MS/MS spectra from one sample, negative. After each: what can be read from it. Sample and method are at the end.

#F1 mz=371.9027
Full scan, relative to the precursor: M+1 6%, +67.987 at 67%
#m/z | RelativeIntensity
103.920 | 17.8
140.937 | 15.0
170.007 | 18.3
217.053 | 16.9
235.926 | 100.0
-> Likely inorganic or metal-containing ion. (p = 0.65). Retention time: 19.1 min. CE 25.

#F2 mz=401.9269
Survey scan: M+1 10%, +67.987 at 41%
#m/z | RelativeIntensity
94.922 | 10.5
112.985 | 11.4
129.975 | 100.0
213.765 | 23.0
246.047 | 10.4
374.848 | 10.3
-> Likely inorganic or metal-containing ion. (p = 0.80). Retention time: 19.1 min. CE 25.

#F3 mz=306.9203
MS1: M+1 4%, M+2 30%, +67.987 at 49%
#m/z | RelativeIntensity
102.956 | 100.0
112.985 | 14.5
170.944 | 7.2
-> Likely inorganic or metal-containing ion. (p = 0.80). Retention time: 19.1 min. CE 25.

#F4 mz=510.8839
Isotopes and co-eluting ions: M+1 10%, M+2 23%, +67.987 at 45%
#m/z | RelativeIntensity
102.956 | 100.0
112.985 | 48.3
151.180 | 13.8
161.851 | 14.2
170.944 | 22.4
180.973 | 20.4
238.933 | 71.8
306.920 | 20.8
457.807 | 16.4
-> Likely inorganic or metal-containing ion. (p = 0.80). Retention time: 19.2 min. CE 25.

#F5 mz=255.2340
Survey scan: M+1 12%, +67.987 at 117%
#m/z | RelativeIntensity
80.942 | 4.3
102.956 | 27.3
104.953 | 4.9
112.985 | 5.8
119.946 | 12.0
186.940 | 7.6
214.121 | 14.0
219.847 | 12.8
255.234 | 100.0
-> Ion formula C16H31O2-; adduct and structure open. Retention time: 19.1 min. CE 25.

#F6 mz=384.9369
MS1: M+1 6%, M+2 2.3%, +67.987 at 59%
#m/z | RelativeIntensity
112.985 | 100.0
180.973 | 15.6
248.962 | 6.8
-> Likely salt cluster ion: C6O6F9Na2-. (p = 0.96). Retention time: 19.1 min. CE 25.

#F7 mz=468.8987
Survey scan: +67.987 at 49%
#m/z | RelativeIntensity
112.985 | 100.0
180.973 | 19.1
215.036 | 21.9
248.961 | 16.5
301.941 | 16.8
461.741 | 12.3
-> Likely salt cluster ion: C7H3O10F6Na3K-. (p = 0.67). Retention time: 19.1 min. CE 25.

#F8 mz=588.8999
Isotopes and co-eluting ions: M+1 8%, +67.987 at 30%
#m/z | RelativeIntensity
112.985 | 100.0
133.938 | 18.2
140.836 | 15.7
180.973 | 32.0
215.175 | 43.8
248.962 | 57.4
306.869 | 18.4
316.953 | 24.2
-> Likely inorganic or metal-containing ion. (p = 0.80). Retention time: 19.1 min. CE 25.

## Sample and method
Sample origin: Homo sapiens
Mass spectrometer: ABI Sciex 6600 TripleTOF
Preparation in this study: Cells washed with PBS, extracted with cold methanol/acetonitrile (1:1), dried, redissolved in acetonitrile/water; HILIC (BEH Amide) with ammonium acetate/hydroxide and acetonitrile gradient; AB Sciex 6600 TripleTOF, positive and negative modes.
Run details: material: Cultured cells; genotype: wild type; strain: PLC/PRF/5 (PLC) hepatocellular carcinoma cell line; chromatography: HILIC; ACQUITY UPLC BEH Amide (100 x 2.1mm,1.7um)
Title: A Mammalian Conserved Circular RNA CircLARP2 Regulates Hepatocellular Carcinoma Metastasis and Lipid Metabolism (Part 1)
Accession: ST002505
